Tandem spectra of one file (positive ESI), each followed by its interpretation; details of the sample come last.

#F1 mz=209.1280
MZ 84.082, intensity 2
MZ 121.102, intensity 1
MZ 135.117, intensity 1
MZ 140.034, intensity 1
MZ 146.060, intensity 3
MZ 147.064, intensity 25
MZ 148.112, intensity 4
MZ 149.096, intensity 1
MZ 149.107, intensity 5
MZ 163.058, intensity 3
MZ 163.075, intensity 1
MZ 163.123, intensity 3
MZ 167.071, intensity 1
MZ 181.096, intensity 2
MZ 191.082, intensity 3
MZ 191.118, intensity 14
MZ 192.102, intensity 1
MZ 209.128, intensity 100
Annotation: Precursor loses H2O to 191.118, CH2O2 to 163.123, C2H4O2 to 149.107. Tentative composition C11H17N2O2+. This spectrum alone may not be enough to confirm it. Retention 92 s.

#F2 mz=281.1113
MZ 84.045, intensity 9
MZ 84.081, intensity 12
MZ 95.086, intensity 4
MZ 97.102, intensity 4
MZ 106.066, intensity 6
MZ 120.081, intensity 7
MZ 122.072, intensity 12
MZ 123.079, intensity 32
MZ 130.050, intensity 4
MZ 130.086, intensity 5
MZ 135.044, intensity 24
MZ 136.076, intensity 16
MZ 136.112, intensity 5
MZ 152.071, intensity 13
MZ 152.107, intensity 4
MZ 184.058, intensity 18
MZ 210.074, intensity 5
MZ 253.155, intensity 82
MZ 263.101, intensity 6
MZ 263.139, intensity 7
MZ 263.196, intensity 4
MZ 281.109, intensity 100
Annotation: Fragments with one fitting formula: 152.071 C8H10NO2+, 136.076 C8H10NO+, 122.072 C6H8N3+, 120.081 C8H10N+, 106.066 C7H8N+, 97.102 C7H13+, 84.081 C5H10N+, 84.045 C4H6NO+. Retention 78 s.

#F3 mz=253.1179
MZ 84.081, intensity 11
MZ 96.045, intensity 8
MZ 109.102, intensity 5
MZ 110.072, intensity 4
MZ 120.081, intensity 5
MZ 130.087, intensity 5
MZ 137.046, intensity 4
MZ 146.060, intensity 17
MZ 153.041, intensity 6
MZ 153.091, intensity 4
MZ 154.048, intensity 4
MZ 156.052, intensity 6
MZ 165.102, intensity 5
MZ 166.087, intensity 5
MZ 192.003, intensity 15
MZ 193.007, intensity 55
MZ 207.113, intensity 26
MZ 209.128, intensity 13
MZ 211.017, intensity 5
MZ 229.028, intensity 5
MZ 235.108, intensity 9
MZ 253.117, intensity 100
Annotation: Precursor loses H2O to 235.108, CO2 to 209.128, CH2O2 to 207.113. Fragments with one fitting formula: 130.087 C6H12NO2+, 120.081 C8H10N+, 110.072 C5H8N3+, 109.102 C8H13+, 96.045 C5H6NO+, 84.081 C5H10N+. Retention 81 s.

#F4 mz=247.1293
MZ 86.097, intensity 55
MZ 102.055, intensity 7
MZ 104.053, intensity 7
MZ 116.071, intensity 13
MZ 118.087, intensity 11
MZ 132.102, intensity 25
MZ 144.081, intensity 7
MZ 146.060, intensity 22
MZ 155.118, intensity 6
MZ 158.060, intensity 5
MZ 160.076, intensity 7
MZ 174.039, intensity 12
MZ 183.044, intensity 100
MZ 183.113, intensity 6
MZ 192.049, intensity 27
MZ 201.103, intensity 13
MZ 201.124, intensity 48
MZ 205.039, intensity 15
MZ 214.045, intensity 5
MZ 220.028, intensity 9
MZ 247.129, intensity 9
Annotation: Precursor loses CH2O2 to 201.124, C5H7NO3 to 118.087. Likely formula C10H18N2O5 ([M+H]+, ion C10H19N2O5+). Confidence 0.79. Retention 84 s.
Possible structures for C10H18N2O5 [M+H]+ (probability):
Asp-Ile, CCC(C)C(NC(=O)C(N)CC(=O)O)C(=O)O: 0.19
beta-Aspartylleucine, CC(C)CC(NC(=O)CC(N)C(=O)O)C(=O)O: 0.07
Leu-Asp, CC(C)CC(N)C(=O)NC(CC(=O)O)C(=O)O: 0.06
aspartylleucine, CC(C)CC(NC(=O)C(N)CC(=O)O)C(=O)O: 0.05
beta-Asp-Ile, CCC(C)C(NC(=O)CC(N)C(=O)O)C(=O)O: 0.04
none of these: 0.59

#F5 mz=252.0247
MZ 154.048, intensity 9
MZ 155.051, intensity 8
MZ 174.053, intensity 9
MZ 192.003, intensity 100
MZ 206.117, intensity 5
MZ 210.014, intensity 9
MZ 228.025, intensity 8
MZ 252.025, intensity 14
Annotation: Precursor loses C2H4O2 to 192.003. Candidate ion formulas, none certain: C5H12NNaO7P+ (score 0.16, explains 53%). Retention 71 s.

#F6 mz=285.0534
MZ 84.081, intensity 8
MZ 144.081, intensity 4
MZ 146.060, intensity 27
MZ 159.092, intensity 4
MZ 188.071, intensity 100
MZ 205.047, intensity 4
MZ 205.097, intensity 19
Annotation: Precursor loses SO3 to 205.097. Tentatively 3-(1H-indol-3-yl)-2-(sulfoamino)propanoic acid, O=C(O)C(Cc1c[nH]c2ccccc12)NS(=O)(=O)O (C11H12N2O5S, [M+H]+). Confidence 0.69. Retention 86 s.
Possible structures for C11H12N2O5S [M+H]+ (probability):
3-(1H-indol-3-yl)-2-(sulfoamino)propanoic acid, O=C(O)C(Cc1c[nH]c2ccccc12)NS(=O)(=O)O: 0.69
none of these: 0.31

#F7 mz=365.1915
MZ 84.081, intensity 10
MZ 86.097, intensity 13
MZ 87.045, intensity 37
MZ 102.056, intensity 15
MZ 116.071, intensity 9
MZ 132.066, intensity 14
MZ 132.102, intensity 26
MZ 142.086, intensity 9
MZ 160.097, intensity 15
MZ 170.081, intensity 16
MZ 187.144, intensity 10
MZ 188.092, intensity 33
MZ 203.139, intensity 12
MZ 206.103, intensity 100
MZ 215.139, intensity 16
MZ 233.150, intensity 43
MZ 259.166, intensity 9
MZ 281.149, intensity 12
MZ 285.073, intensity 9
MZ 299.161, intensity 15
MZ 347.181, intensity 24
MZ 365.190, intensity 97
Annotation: Precursor loses H2O to 347.181, C5H8O4 to 233.150, C6H10O5 to 203.139. Fragments with one fitting formula: 160.097 C7H14NO3+, 132.102 C6H14NO2+, 132.066 C5H10NO3+, 116.071 C5H10NO2+, 102.056 C4H8NO2+, 87.045 C4H7O2+, 86.097 C5H12N+, 84.081 C5H10N+. Candidate ion formulas, none certain: C15H29N2O8+ (score 0.88, explains 96%). The first would be C15H28N2O8 as [M+H]+. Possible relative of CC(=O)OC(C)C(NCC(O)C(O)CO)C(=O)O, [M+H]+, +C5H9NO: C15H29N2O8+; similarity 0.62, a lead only. Retention 90 s.

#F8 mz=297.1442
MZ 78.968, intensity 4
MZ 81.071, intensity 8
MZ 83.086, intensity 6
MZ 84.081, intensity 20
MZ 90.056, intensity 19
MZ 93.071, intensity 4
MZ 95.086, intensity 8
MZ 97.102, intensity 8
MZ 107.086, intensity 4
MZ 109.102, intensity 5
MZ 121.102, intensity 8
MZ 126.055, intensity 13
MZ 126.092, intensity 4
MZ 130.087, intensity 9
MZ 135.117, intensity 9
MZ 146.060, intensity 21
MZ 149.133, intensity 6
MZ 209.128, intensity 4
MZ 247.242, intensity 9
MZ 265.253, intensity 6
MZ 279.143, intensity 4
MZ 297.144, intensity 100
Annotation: Fragments with one fitting formula: 135.117 C10H15+, 130.087 C6H12NO2+, 126.055 C6H8NO2+, 97.102 C7H13+, 95.086 C7H11+, 90.056 C3H8NO2+, 84.081 C5H10N+, 81.071 C6H9+. Candidate ion formulas, none certain: C14H21N2O5+ (score 0.44, explains 83%). Retention 82 s.

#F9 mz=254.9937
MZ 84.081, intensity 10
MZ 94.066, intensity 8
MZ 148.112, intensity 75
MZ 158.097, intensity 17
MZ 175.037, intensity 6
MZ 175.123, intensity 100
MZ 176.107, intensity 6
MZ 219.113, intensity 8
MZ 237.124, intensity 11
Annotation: Not annotated. Retention 100 s.

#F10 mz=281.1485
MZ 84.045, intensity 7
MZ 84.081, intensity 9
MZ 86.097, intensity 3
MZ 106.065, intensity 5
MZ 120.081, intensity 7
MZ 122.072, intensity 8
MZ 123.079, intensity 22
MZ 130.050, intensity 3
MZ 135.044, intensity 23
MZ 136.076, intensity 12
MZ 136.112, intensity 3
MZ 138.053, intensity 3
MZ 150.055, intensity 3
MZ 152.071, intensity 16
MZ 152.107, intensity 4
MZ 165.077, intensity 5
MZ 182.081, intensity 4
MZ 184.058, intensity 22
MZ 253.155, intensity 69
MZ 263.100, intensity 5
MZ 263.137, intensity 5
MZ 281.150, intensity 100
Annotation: Precursor loses CO to 253.155. Likely formula C14H20N2O4 ([M+H]+, ion C14H21N2O4+). Confidence 0.78. Retention 82 s.
Possible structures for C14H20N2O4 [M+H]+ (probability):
2-(5-aminopentanoylamino)-3-(4-hydroxyphenyl)propanoic acid, NCCCCC(=O)NC(Cc1ccc(O)cc1)C(=O)O: 0.11
6-amino-2-[[carboxy(phenyl)methyl]amino]hexanoic acid, NCCCCC(NC(C(=O)O)c1ccccc1)C(=O)O: 0.07
none of these: 0.82

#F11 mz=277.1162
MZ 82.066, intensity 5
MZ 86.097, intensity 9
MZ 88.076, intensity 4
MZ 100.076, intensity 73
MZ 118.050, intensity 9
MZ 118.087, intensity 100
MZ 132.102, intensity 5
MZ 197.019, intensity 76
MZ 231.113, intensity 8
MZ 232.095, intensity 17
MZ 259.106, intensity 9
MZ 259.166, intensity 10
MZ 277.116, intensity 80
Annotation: Precursor loses CH3NO to 232.095. Tentatively Furosine, NC(CCCCNCC(=O)c1ccco1)C(=O)O or a related isomer (C12H18N2O4, [M+Na]+). Confidence 0.58. Retention 90 s.
Possible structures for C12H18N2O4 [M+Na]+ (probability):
Furosine, NC(CCCCNCC(=O)c1ccco1)C(=O)O: 0.49
none of these: 0.51

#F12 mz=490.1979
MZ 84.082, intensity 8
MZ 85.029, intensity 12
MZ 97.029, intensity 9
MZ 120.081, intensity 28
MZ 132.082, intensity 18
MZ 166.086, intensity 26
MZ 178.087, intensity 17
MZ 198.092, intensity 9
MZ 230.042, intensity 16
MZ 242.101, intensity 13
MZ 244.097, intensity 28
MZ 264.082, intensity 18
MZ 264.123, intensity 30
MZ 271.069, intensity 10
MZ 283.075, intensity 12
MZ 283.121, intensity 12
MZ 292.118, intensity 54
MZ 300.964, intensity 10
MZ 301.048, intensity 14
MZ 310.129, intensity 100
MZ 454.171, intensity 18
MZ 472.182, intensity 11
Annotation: Fragments with one fitting formula: 132.082 C9H10N+, 120.081 C8H10N+, 97.029 C5H5O2+, 85.029 C4H5O2+, 84.082 C5H10N+. Retention 74 s.

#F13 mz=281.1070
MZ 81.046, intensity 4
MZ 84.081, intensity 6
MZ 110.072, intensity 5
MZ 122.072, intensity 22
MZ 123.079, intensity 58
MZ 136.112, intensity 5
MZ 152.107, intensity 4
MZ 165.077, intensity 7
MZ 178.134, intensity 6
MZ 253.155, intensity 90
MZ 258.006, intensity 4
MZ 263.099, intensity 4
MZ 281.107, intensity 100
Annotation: Fragments with one fitting formula: 136.112 C9H14N+, 122.072 C6H8N3+, 84.081 C5H10N+. Retention 102 s.

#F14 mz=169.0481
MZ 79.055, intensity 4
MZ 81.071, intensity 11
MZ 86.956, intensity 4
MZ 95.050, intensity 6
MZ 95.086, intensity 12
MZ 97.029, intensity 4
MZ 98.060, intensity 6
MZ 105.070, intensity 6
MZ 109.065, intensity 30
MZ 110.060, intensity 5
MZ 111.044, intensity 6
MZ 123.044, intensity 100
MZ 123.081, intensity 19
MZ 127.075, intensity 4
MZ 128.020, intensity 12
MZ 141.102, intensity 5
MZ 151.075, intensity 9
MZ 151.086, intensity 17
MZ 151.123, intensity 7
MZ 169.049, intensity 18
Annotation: Tentative composition C6H10NaO4+. This spectrum alone may not be enough to confirm it. Retention 104 s.

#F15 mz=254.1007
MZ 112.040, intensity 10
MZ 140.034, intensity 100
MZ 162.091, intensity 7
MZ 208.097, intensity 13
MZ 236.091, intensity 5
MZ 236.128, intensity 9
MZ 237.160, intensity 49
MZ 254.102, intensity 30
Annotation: Likely formula C12H15NO5 ([M+H]+, ion C12H16NO5+). Confidence 0.72. Retention 104 s.

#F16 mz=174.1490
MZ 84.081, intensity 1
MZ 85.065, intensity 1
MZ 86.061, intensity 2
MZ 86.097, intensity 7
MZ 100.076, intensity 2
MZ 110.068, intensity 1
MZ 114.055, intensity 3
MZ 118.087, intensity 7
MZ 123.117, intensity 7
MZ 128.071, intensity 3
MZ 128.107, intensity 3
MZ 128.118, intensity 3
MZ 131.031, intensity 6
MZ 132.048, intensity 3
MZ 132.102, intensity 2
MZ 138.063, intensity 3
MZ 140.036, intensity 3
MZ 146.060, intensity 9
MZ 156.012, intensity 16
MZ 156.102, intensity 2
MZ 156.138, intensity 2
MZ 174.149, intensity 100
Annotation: Precursor loses H2O to 156.138, C3H6 to 132.102, C2H6O to 128.107, C4H8 to 118.087. Likely formula C9H19NO2 ([M+H]+, ion C9H20NO2+). Retention 90 s.

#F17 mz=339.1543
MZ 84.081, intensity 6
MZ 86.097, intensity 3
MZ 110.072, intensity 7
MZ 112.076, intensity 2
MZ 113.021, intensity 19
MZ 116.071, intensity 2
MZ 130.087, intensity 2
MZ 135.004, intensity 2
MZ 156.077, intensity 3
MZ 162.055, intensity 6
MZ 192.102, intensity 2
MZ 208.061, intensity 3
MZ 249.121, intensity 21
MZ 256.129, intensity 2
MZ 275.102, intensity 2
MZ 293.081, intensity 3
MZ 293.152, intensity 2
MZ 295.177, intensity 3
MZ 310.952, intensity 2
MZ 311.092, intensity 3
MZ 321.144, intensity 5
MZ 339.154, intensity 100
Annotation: Precursor loses H2O to 321.144. Fragments with one fitting formula: 156.077 C6H10N3O2+, 130.087 C6H12NO2+, 116.071 C5H10NO2+, 112.076 C6H10NO+, 86.097 C5H12N+, 84.081 C5H10N+. Retention 96 s.

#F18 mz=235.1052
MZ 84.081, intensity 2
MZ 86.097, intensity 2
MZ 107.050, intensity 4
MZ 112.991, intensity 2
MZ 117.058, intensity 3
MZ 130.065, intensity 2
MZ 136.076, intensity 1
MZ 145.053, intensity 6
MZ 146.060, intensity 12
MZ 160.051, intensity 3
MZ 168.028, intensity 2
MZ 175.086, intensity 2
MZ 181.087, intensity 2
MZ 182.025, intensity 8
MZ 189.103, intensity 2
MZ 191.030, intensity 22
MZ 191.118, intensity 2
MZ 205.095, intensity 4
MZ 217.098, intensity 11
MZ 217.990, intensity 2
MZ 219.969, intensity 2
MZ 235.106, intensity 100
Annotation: Precursor loses CH2O to 205.095. The ion is C10H16N2NaO3+. Another ion of the same compound would help confirm this. Retention 75 s.

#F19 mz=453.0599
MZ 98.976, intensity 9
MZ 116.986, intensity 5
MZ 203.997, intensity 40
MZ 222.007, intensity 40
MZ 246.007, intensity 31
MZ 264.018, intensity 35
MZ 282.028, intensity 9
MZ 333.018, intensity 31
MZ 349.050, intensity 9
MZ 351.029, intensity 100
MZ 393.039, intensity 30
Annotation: Precursor loses C2H4O2 to 393.039. Candidate ion formulas, none certain: C18H17N2O10S+ (score 0.60, explains 90%). The first would be C18H16N2O10S as [M+H]+. Retention 84 s.

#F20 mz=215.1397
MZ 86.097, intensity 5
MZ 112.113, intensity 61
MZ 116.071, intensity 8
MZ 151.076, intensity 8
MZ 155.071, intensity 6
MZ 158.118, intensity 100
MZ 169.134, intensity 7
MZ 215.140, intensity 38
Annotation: Tentative composition C10H19N2O3+. This spectrum alone may not be enough to confirm it. Confidence 0.53. Retention 99 s.

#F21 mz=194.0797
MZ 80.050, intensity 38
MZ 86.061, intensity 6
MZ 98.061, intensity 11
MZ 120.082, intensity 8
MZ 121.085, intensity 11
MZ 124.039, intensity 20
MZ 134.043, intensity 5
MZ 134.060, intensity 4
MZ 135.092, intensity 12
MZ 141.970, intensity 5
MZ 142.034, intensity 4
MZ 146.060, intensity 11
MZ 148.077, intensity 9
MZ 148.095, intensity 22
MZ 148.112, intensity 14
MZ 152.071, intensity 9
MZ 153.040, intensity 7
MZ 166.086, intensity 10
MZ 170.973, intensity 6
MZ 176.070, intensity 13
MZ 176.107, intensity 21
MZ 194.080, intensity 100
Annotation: Precursor loses H2O to 176.070, CO to 166.086, C2H4O2 to 134.060. Tentative composition C8H13NNaO3+. Another ion of the same compound would help confirm this. Retention 101 s.

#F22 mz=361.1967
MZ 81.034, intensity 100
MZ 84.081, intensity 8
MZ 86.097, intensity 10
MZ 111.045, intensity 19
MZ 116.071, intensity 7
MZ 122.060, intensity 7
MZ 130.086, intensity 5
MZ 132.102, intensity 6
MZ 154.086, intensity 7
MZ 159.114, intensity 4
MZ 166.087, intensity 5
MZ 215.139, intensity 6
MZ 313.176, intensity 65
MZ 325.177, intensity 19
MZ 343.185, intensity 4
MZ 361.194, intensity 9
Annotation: Precursor loses 2 H2O to 325.177. Tentative composition C17H25N6O3+. This scan alone may not settle the call. Confidence 0.57. Retention 88 s.
Possible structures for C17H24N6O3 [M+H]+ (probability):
N=C(N)NCCCC(N)C(=O)NC(Cc1c[nH]c2ccccc12)C(=O)O: 0.22
tryptophylarginine, NC(N)=NCCCC(NC(=O)C(N)Cc1c[nH]c2ccccc12)C(=O)O: 0.08
none of these: 0.70

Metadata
Sample origin: Mus musculus
Acquired on: Q Exactive
Study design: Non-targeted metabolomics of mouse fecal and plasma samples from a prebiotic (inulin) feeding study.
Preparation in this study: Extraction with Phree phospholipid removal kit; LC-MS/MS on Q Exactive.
Extract: Phree phospholipid removal kit
Material: feces
Treatment: inulin prebiotic
Data set: Plasma and Fecal Samples
Keywords: metabolomics, plasma
Repository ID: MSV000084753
